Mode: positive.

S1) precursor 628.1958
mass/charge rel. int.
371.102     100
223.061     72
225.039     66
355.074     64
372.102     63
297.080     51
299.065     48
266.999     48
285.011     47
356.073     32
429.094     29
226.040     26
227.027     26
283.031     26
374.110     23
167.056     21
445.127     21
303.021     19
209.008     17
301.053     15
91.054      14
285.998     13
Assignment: Likely siloxane background ion. This scan alone may not settle the call. RT = 442 s

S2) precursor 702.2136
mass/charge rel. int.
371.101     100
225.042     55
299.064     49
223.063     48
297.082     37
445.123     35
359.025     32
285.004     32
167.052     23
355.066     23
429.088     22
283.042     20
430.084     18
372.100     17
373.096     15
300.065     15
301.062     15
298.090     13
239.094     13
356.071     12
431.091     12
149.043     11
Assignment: Likely siloxane background ion. RT = 475 s

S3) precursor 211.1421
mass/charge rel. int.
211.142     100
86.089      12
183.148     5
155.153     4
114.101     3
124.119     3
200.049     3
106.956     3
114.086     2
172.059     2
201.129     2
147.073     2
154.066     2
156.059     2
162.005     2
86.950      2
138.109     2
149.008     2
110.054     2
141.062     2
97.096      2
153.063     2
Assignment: Mass differences fit CO to 183.148. No confident formula. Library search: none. RT = 315 s

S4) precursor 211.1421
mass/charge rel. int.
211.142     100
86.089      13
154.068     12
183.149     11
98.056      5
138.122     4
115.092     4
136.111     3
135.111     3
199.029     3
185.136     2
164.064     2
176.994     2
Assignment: The ion is C11H19N2O2+. This scan alone may not settle the call. RT = 483 s

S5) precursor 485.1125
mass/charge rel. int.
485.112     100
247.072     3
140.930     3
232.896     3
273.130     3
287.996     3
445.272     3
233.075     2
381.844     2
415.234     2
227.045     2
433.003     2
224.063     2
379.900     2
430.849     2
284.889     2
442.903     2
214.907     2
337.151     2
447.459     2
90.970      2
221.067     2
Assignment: Tentative composition C23H21F3N2NaO3S+. Another ion of the same compound would help confirm this. RT = 356 s

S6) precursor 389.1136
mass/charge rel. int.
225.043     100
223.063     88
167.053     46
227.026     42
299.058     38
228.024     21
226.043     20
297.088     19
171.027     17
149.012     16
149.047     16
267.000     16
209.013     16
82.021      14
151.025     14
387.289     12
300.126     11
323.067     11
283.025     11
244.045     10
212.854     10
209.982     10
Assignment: Tentative composition C20H16F3N2O3+. This scan alone may not settle the call. RT = 307 s.
Annotated peaks: m/z 82.021 C5H3F+• | m/z 149.047 C8H7NO2+• | m/z 151.025 C7H5NO3+• | m/z 171.027 C5H6F3O3+ | m/z 225.043 C13H6FN2O+ | m/z 297.088 C19H12F3+ loss of CH4N2O3 | m/z 300.126 C20H16N2O+•

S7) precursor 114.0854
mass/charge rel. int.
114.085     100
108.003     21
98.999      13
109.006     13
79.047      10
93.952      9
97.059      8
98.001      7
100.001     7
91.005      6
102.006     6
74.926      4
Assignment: Mass differences fit NH3 to 97.059, H2O + NH3 to 79.047. No confident formula. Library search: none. RT = 488 s

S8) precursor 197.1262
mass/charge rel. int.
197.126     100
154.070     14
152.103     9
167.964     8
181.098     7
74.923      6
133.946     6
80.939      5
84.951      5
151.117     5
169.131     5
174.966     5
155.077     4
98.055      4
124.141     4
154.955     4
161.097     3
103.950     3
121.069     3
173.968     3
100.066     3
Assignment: Mass differences fit CO to 169.131, CH3NO to 152.103. No confident formula. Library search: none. RT = 389 s

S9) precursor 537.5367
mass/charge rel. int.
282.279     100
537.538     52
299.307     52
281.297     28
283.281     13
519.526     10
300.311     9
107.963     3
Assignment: [M+H]+ of C34H68N2O2; a weak lead is N-[2-(hexadecanoylamino)ethyl]hexadecanamide, CCCCCCCCCCCCCCCC(=O)NCCNC(=O)CCCCCCCCCCCCCCC or something close to it. Class: Fatty Acyls. This scan alone may not settle the call. RT = 447 s.
Annotated peaks: m/z 282.279 C18H36NO+ | m/z 299.307 C18H39N2O+ | m/z 519.526 C34H67N2O+ loss of H2O | m/z 537.538 C34H69N2O2+ (precursor)
Structure candidates for C34H68N2O2 [M+H]+, most likely first: 0.63 N-[2-(hexadecanoylamino)ethyl]hexadecanamide, CCCCCCCCCCCCCCCC(=O)NCCNC(=O)CCCCCCCCCCCCCCC | 0.37 something else

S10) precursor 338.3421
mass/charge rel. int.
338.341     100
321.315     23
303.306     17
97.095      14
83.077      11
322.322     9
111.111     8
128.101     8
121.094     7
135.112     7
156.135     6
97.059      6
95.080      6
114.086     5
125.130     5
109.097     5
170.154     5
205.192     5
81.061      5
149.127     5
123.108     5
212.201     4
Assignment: A weak lead: FA 22:1 amide, C22H43NO, [M+H]+. RT = 465 s

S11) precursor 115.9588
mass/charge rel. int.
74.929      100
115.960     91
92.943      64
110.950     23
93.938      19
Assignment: Likely inorganic or metal-containing ion. RT = 438 s

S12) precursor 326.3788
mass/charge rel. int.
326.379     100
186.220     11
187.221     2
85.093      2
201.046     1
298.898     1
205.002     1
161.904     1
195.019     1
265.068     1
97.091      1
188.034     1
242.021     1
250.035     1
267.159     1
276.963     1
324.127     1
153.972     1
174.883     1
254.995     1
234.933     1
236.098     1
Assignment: [M]+ of C22H48N; a weak lead is Didecyl-dimethylammonium, CCCCCCCCCC[N+](C)(C)CCCCCCCCCC or something close to it. RT = 310 s.
Annotated peaks: m/z 186.220 C12H28N+ | m/z 326.379 C22H48N+ (precursor)
Structure candidates for C22H48N [M]+, most likely first: 0.57 Didecyl-dimethylammonium, CCCCCCCCCC[N+](C)(C)CCCCCCCCCC | 0.43 something else

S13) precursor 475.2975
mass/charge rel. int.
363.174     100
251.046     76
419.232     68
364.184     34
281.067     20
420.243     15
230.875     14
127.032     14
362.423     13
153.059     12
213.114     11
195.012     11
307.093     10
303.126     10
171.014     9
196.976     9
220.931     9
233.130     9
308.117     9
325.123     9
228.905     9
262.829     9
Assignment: Tentative composition C28H44O4P+. RT = 397 s.
Annotated peaks: m/z 251.046 C12H12O4P+ | m/z 363.174 C20H28O4P+ | m/z 419.232 C24H36O4P+ loss of C4H8 | m/z 420.243 C24H37O4P+•
Structure candidates for C28H43O4P [M+H]+, most likely first: 0.38 CC(C)(C)CC(C)(C)c1ccc(OP(=O)(O)Oc2ccc(C(C)(C)CC(C)(C)C)cc2)cc1 | 0.05 bis(4-octylphenyl) hydrogen phosphate, CCCCCCCCc1ccc(OP(=O)(O)Oc2ccc(CCCCCCCC)cc2)cc1 | 0.04 bis(2,4-ditert-butylphenyl) hydrogen phosphate, CC(C)(C)c1ccc(OP(=O)(O)Oc2ccc(C(C)(C)C)cc2C(C)(C)C)c(C(C)(C)C)c1 | 0.53 something else

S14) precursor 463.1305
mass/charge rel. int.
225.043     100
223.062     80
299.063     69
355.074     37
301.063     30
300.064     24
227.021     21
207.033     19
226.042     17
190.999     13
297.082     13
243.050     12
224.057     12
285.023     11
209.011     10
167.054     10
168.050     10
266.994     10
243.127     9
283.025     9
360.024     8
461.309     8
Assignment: Tentative composition C23H22F3N2O3S+. RT = 356 s.
Annotated peaks: m/z 167.054 C6H12FO2S+ | m/z 190.999 C4H6F3O3S+ | m/z 243.127 C15H16FN2+

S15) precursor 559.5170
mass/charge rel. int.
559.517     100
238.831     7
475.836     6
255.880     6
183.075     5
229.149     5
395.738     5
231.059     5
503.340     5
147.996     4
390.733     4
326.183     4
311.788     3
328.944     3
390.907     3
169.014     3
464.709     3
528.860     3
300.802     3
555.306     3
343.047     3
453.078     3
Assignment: The ion is C34H68N2NaO2+. Another ion of the same compound would help confirm this. RT = 448 s

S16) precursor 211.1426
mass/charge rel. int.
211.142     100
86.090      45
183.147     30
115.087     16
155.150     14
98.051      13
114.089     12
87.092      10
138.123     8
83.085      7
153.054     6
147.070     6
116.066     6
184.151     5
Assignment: The ion is C11H19N2O2+. This scan alone may not settle the call. RT = 421 s

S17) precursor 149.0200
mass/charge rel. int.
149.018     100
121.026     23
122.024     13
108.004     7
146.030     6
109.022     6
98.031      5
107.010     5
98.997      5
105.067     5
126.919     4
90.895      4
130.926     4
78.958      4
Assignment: Mass differences fit CO to 121.026, C2H2O to 107.010. No confident formula. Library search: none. RT = 301 s

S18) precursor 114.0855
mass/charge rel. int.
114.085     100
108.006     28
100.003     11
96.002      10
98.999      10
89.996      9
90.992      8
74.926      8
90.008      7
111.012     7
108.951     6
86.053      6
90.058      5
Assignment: Mass differences fit C2H4 to 86.053. No confident formula. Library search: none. RT = 462 s

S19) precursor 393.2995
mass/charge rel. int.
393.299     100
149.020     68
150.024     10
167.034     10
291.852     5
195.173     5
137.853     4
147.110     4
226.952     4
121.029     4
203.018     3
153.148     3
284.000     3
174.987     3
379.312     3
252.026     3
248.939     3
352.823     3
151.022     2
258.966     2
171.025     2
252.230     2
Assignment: [M+Na]+ of C22H42O4; a weak lead is Di(2-ethylhexyl) adipate, CCCCC(CC)COC(=O)CCCCC(=O)OCC(CC)CCCC or something close to it. This scan alone may not settle the call. RT = 455 s.
Structure candidates for C22H42O4 [M+Na]+, most likely first: 0.27 Di(2-ethylhexyl) adipate, CCCCC(CC)COC(=O)CCCCC(=O)OCC(CC)CCCC | 0.73 something else

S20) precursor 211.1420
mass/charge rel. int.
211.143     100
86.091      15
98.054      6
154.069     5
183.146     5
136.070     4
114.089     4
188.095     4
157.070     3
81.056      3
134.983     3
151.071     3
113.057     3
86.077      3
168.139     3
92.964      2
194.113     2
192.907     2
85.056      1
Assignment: Mass differences fit CO to 183.146. No confident formula. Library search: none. RT = 386 s

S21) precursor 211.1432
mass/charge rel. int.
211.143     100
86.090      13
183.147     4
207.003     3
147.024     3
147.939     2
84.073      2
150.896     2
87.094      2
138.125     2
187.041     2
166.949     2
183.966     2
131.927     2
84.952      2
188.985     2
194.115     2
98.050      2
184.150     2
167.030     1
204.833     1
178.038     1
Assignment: The ion is C11H19N2O2+. This scan alone may not settle the call. RT = 347 s

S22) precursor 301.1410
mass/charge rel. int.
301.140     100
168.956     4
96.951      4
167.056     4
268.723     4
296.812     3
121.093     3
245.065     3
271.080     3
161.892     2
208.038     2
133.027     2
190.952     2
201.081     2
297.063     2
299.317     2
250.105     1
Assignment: Tentative composition C16H22NaO4+. This scan alone may not settle the call. RT = 304 s

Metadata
Instrument: maXis
Run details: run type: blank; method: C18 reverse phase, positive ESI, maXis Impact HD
Title: HMP cultures full set
Tags: bacteria, cultures, gut
